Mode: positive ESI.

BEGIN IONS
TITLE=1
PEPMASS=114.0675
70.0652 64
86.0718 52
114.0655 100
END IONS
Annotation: The ion is C4H8N3O+. Eluted at 33.6 min. CE 20.

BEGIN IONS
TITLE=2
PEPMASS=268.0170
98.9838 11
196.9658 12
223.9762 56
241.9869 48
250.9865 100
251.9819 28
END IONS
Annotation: Reads as inorganic or metal-containing ion. (p = 0.80). Eluted at 34.7 min. CE 20.

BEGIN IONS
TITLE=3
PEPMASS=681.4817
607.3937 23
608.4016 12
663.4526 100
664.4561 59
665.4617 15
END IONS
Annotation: Ranked ion formulas (unconfirmed): C36H65N4O8+ (100% of fragment height); C41H65N2O6+ (100% of fragment height). Neutral losses: NH3 to 664.4561. Eluted at 32.5 min. CE 20.

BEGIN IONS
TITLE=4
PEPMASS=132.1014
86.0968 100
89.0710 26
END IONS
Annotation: Ion C6H14NO2+, likely [M+H]+ of C6H13NO2; structure open. Likely class: Carboxylic acids and derivatives. (p = 0.99). Eluted at 31.6 min. CE 20.
Peak formulas, by exact mass: 86.0968: C5H12N+ (loss of CH2O2)
Structure candidates for C6H13NO2 [M+H]+, most likely first: Leucine, CC(C)CC(N)C(=O)O, p=13%; Isoleucine, CCC(C)C(N)C(=O)O, p=7%; other, p=80%

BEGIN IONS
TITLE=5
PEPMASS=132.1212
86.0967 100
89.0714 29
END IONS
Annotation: Ion C6H15N2O+, likely [M+H]+ of C6H14N2O; structure open. What was isolated is the M+1 isotope of that ion. (p = 0.83) The spectrum may be mixed. Eluted at 35.0 min. CE 20.

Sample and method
Source: Homo sapiens
Mass spectrometer: Bruker Impact II QqTOF
Preparation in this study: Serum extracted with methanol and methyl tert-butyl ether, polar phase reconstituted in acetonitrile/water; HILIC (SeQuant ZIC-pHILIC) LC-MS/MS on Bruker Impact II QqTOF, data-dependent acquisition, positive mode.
Sample metadata: material: serum; clinical group: decompensated NAFLD-related cirrhosis; method: HILIC; SeQuant ZIC-pHILIC Column; Bruker Impact II QqTOF; chromatography: HILIC; SeQuant ZIC-pHILIC Column
Data set: Cirrhosis-related metabolomics study
